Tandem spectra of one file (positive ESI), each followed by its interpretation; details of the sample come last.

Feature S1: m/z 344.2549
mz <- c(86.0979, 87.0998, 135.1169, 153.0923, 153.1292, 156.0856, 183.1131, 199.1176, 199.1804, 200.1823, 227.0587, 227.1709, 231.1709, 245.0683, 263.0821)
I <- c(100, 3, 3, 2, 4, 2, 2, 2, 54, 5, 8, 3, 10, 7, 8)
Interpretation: Ion C17H34N3O4+, likely [M+H]+ of C17H33N3O4; structure open. Retention 3.5 min.
Peak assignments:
86.0979 C5H12N+
153.1292 C10H17O+ (C7H17N3O3 lost)
199.1804 C11H23N2O+ (C6H11NO3 lost)
231.1709 C11H23N2O3+ (C6H11NO lost)

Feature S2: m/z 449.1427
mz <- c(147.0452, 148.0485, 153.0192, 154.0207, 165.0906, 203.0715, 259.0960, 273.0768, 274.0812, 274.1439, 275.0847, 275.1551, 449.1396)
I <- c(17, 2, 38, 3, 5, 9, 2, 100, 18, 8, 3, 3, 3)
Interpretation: Ion C20H26NaO10+, likely [M+Na]+ of C20H26O10; structure open. A better scan would help confirm this. Retention 3.5 min.
Peak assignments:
147.0452 C9H7O2+
153.0192 C7H5O4+
165.0906 C8H14NaO2+
203.0715 C12H11O3+
449.1396 C20H26NaO10+ precursor

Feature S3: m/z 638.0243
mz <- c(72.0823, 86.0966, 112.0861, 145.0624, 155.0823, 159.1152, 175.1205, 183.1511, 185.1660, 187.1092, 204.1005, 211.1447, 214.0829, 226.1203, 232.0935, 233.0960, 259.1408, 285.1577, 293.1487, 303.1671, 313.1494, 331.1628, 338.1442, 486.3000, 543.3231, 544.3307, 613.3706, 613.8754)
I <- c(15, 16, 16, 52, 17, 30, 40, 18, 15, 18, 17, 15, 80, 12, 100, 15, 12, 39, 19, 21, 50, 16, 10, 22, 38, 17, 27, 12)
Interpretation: Small ions: 86.0966 C5H12N+, 72.0823 C4H10N+. Often a marker: 86.0966 (leucine or isoleucine immonium); isomers are possible. Formula: undetermined. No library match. Retention 3.6 min.

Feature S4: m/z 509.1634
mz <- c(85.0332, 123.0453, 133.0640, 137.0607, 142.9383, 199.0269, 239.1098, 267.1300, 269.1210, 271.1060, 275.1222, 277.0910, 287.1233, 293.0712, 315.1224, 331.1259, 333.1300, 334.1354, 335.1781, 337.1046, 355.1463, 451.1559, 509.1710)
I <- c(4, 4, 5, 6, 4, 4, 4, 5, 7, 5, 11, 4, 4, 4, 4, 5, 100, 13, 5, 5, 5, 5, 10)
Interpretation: Ion formula probably C22H30NaO12+. A better scan would help confirm this. Retention 3.6 min.

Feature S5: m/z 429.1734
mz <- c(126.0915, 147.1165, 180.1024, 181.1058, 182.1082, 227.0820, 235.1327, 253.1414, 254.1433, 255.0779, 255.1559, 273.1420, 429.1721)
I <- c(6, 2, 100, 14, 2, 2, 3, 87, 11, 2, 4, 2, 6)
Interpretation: The ion is C18H30NaO10+. A better scan would help confirm this. Much of the strong signal is not assigned to this ion. Retention 3.7 min.

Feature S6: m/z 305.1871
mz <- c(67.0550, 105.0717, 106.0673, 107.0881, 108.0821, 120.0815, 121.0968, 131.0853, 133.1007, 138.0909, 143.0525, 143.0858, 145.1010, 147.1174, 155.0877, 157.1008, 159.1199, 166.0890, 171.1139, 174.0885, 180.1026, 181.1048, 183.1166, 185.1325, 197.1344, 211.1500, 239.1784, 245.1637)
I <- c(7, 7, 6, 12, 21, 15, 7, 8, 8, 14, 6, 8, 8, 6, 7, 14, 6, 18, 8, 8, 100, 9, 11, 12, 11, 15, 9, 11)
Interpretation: Ion formula probably C17H25N2O3+. Retention 3.7 min.
Peak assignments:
67.0550 C5H7+
105.0717 C8H9+
108.0821 C7H10N+ (C10H15NO3 lost)
120.0815 C8H10N+ (C9H15NO3 lost)
121.0968 C4H13N2O2+ (C13H12O lost)
131.0853 C10H11+ (C7H14N2O3 lost)
143.0858 C11H11+ (C6H14N2O3 lost)
145.1010 C11H13+ (C6H12N2O3 lost)
147.1174 C11H15+ (C6H10N2O3 lost)
155.0877 C12H11+ (C5H14N2O3 lost)
171.1139 C8H15N2O2+ (C9H10O lost)
180.1026 C10H14NO2+ (C7H11NO lost)
183.1166 C14H15+ (C3H10N2O3 lost)
185.1325 C14H17+ (C3H8N2O3 lost)
197.1344 C15H17+ (C2H8N2O3 lost)
211.1500 C16H19+ (CH6N2O3 lost)
239.1784 C13H23N2O2+ (C4H2O lost)

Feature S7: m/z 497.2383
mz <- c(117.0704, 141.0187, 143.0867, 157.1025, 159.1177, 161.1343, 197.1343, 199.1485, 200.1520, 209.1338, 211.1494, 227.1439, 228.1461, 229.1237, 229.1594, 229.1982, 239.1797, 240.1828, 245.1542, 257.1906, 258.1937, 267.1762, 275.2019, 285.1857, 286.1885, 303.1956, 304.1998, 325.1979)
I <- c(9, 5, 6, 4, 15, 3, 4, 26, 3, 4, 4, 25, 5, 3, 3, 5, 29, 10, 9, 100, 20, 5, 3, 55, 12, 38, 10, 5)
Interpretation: Ion C25H37O10+, likely [M+H]+ of C25H36O10; structure open. Retention 3.8 min.
Peak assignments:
117.0704 C9H9+
141.0187 C6H5O4+
143.0867 C11H11+
157.1025 C12H13+
159.1177 C12H15+
197.1343 C15H17+
199.1485 C15H19+
227.1439 C16H19O+
229.1982 C17H25+
239.1797 C18H23+
245.1542 C16H21O2+
257.1906 C18H25O+
267.1762 C19H23O+
285.1857 C19H25O2+
303.1956 C19H27O3+ (C6H10O7 lost)

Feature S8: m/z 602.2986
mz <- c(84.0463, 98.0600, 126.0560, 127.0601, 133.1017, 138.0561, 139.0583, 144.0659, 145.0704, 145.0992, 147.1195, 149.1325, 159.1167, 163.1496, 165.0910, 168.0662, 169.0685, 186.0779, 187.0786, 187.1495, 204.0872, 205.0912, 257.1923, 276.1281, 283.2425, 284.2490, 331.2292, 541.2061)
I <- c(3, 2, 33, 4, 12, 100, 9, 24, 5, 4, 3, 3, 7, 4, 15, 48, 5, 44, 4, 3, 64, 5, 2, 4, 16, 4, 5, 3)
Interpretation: Ion formula probably C29H48NO10S+. Retention 3.9 min.
Peak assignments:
126.0560 C6H8NO2+
133.1017 C10H13+
138.0561 C7H8NO2+
144.0659 C6H10NO3+
159.1167 C12H15+
165.0910 C10H13O2+
168.0662 C8H10NO3+
186.0779 C8H12NO4+
204.0872 C8H14NO5+
276.1281 C12H22NO4S+
283.2425 C21H31+
331.2292 C21H31O3+

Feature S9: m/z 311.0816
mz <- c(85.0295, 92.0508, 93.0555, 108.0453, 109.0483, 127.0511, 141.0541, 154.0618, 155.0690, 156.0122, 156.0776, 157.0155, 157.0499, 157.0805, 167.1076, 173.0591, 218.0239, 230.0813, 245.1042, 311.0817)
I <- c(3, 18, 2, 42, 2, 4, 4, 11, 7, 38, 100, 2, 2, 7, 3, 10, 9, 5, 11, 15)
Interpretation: Likely Sulfadimethoxine, COc1cc(NS(=O)(=O)c2ccc(N)cc2)nc(OC)n1 (C12H14N4O4S, [M+H]+). Likely class: Benzene and substituted derivatives. Retention 3.9 min.
Peak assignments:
92.0508 C6H6N+ (*c1ccc(N)cc1)
108.0453 C6H6NO+
154.0618 C6H8N3O2+ (*Nc1cc(OC)nc(OC)n1)
156.0122 C6H6NO2S+ (*S(=O)(=O)c1ccc(N)cc1)
156.0776 C6H10N3O2+ (*Nc1cc(OC)nc(OC)n1)
218.0239 C6H8N3O4S+ (*S(=O)(=O)Nc1cc(OC)nc(OC)n1)
245.1042 C12H13N4O2+ (H2O2S lost)
311.0817 C12H15N4O4S+ precursor
Chance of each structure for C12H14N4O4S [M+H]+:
Sulfadimethoxine, COc1cc(NS(=O)(=O)c2ccc(N)cc2)nc(OC)n1: 79%
sulphamoprine, COc1cc(OC)nc(NS(=O)(=O)c2ccc(N)cc2)n1: 9%
Sulfadoxine, COc1ncnc(NS(=O)(=O)c2ccc(N)cc2)c1OC: 5%
none of these: 7%

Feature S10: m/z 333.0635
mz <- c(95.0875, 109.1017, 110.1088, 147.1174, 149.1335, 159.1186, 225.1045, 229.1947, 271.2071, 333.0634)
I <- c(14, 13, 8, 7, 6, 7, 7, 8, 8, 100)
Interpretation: The ion is C12H14N4NaO4S+. This ion alone may not settle the call. Retention 3.9 min.

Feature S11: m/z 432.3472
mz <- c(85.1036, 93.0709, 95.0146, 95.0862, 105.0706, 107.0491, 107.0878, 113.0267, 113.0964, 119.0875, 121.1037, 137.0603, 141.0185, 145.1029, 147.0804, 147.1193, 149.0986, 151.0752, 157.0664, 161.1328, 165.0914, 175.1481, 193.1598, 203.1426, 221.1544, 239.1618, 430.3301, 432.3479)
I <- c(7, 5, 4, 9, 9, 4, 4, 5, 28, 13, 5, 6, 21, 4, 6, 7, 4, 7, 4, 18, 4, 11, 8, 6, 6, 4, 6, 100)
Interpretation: Ion formula probably C27H46NO3+. Retention 4.0 min.
Peak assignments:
93.0709 C7H9+
95.0146 C5H3O2+
95.0862 C7H11+
105.0706 C8H9+
107.0491 C7H7O+
113.0964 C7H13O+
119.0875 C9H11+
137.0603 C8H9O2+
145.1029 C11H13+
147.0804 C10H11O+
151.0752 C9H11O2+
157.0664 C11H9O+
161.1328 C12H17+
165.0914 C10H13O2+
175.1481 C13H19+
193.1598 C13H21O+
221.1544 C14H21O2+
432.3479 C27H46NO3+ precursor

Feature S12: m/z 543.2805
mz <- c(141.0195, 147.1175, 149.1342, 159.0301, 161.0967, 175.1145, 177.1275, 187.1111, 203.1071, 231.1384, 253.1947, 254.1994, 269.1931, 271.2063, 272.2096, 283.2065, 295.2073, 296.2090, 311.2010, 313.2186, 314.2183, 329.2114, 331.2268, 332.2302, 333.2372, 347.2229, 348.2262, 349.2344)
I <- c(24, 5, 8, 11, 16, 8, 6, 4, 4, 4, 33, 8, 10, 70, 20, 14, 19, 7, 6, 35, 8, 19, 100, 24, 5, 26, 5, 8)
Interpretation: [M+H]+ of C27H42O11; a weak lead is Cortolone-3-glucuronide, CC12CC(OC3OC(C(=O)O)C(O)C(O)C3O)CCC1CCC1C2C(=O)CC2(C)C1CCC2(O)C(O)CO or something close to it. Likely class: Steroids and steroid derivatives. Retention 4.0 min.
Peak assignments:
141.0195 C6H5O4+
147.1175 C11H15+
149.1342 C11H17+
159.0301 C6H7O5+
161.0967 C11H13O+
177.1275 C12H17O+
203.1071 C13H15O2+
231.1384 C15H19O2+
269.1931 C19H25O+
271.2063 C19H27O+
283.2065 C20H27O+
295.2073 C21H27O+
313.2186 C21H29O2+
329.2114 C21H29O3+
331.2268 C21H31O3+
347.2229 C21H31O4+ (C6H12O7 lost)
Chance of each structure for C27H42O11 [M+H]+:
CC12CCC(OC3OC(C(=O)O)C(O)C(O)C3O)CC1CCC1C2C(=O)CC2(C)C1CCC2(O)C(O)CO: 23%
Cortolone-3-glucuronide, CC12CC(OC3OC(C(=O)O)C(O)C(O)C3O)CCC1CCC1C2C(=O)CC2(C)C1CCC2(O)C(O)CO: 13%
CC12CCC(O)CC1CCC1C2C(O)CC2(C)C1CCC2(O)C(=O)COC1OC(C(=O)O)C(O)C(O)C1O: 5%
none of these: 59%

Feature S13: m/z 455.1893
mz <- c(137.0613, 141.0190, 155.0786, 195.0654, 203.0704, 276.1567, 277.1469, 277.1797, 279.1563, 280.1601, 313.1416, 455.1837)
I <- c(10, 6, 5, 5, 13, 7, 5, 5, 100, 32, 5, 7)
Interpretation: Ion C20H32NaO10+, likely [M+Na]+ of C20H32O10; structure open. This ion alone may not settle the call. Retention 4.0 min.
Peak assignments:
137.0613 C8H9O2+
141.0190 C6H5O4+
277.1469 C16H21O4+ (C4H11NaO6 lost)
279.1563 C14H24NaO4+ (C6H8O6 lost)

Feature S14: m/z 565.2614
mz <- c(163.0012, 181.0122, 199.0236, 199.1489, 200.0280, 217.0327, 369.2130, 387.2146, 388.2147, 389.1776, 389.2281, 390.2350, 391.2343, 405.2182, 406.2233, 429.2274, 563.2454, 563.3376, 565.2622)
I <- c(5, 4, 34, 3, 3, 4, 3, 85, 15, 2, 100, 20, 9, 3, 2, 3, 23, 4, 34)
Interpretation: Ion C27H42NaO11+, likely [M+Na]+ of C27H42O11; structure open. Retention 4.0 min.

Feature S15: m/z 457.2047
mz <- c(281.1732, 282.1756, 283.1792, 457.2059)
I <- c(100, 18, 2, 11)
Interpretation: Likely metal adduct ion. Retention 4.0 min.

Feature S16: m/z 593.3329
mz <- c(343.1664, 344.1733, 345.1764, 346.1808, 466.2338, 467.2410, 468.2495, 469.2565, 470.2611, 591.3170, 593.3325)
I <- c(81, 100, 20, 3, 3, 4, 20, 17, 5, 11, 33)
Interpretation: Ion C33H45N4O6+, likely [M+H]+ of C33H44N4O6; structure open. Likely class: Tetrapyrroles and derivatives. Retention 4.1 min.
Peak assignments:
343.1664 C19H23N2O4+
468.2495 C26H34N3O5+ (C7H11NO lost)
593.3325 C33H45N4O6+ precursor
Chance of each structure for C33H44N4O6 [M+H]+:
CCC1=C(C)C(=O)NC1CC1=NC(=Cc2[nH]c(CC3NC(=O)C(CC)C3C)c(C)c2CCC(=O)O)C(CCC(=O)O)=C1C (in silico): 12%
CCC=C(C)C(Cc1[nH]c(C=C2N=C(CC3NC(=O)C(C)=C3CC)C(C)=C2CCC(=O)O)c(CCC(=O)O)c1C)NC=O: 4%
none of these: 84%

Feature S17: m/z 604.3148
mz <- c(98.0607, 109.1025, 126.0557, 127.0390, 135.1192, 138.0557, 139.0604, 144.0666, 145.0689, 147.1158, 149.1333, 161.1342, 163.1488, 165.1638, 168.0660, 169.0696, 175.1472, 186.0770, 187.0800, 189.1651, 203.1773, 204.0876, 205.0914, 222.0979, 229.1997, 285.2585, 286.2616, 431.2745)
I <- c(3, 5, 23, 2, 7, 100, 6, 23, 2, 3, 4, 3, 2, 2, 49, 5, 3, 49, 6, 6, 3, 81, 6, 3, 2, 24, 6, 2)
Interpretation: Small ions: 144.0666 C6H10NO3+. Formula candidates: C27H51NNaO10S+, score 0.10. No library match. Retention 4.1 min.

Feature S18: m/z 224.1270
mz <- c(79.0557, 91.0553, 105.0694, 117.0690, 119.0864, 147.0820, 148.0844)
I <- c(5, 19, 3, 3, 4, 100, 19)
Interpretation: Tentatively N-Acetylaminooctanoic acid, CCCCCCC(NC(C)=O)C(=O)O (C10H19NO3, [M+Na]+). This ion alone may not settle the call. Retention 4.2 min.
Peak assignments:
79.0557 C6H7+ (C4H12NNaO3 lost)
91.0553 C7H7+ (C3H12NNaO3 lost)
119.0864 C9H11+ (CH8NNaO3 lost)
147.0820 C10H11O+ (H8NNaO2 lost)

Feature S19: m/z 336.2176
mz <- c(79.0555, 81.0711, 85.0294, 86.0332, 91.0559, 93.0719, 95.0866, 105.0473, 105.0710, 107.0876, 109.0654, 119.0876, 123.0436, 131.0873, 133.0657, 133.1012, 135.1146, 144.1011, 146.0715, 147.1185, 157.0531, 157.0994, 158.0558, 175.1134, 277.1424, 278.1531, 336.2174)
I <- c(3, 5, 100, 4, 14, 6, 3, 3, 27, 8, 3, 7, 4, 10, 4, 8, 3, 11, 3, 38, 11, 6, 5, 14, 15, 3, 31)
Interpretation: Tentatively the lipid CAR 12:4 (C19H29NO4, [M+H]+). Retention 4.3 min.
Peak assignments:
81.0711 C6H9+
85.0294 C4H5O2+
91.0559 C7H7+
105.0710 C8H9+
119.0876 C9H11+
131.0873 C10H11+
133.0657 C9H9O+
133.1012 C10H13+
147.1185 C11H15+ (C8H15NO4 lost)
157.0531 C10H7NO+•
175.1134 C12H15O+ (C7H15NO3 lost)
336.2174 C19H30NO4+ precursor

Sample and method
Species: Homo sapiens
Acquired on: maXis
Material: urine
Clinical group: pregnant
Method: C18 RP-UHPLC, positive, Bruker maXis Impact
Treatment: before probiotic supplement
Data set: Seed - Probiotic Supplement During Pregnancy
